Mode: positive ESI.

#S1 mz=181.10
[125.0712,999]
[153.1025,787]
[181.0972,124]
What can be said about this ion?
Unassigned. RT = 73 s

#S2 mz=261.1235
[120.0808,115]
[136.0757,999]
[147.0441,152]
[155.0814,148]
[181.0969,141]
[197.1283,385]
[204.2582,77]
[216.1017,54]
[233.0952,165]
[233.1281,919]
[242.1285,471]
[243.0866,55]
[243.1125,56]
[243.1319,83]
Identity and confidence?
Small ions: 155.0814 C7H11N2O2+, 136.0757 C8H10NO+, 120.0808 C8H10N+. RT = 74 s

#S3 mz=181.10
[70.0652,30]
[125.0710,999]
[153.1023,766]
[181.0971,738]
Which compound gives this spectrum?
Unknown. RT = 109 s

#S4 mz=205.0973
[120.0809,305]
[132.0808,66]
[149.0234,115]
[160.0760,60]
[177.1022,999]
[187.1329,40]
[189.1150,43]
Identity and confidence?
Small ions: 132.0808 C9H10N+, 120.0809 C8H10N+. RT = 266 s

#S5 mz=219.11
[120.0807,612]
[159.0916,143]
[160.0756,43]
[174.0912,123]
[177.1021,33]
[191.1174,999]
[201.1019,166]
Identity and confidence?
Small ions: 120.0807 C8H10N+. RT = 340 s

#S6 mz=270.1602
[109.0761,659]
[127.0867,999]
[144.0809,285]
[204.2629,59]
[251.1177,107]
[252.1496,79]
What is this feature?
Small ions: 144.0809 C10H10N+, 109.0761 C6H9N2+. RT = 382 s

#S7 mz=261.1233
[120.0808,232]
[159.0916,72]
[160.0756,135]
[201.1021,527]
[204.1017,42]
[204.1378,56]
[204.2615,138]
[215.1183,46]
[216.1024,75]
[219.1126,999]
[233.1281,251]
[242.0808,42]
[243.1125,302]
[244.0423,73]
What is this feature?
Small ions: 159.0916 C10H11N2+, 120.0808 C8H10N+. RT = 392 s

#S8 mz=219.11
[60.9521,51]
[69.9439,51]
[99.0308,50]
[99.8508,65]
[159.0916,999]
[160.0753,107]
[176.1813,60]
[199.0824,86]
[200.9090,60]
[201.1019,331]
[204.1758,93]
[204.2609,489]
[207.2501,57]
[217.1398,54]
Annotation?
No confident match or formula. RT = 393 s

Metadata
Species named by the depositors: Bacteria
Mass spectrometer: LTQ Orbitrap
Medium: ISP-2 broth with sea salt
Material: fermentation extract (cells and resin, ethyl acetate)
Method: LTQ Orbitrap positive mode
Strain: isolate KP122
Project: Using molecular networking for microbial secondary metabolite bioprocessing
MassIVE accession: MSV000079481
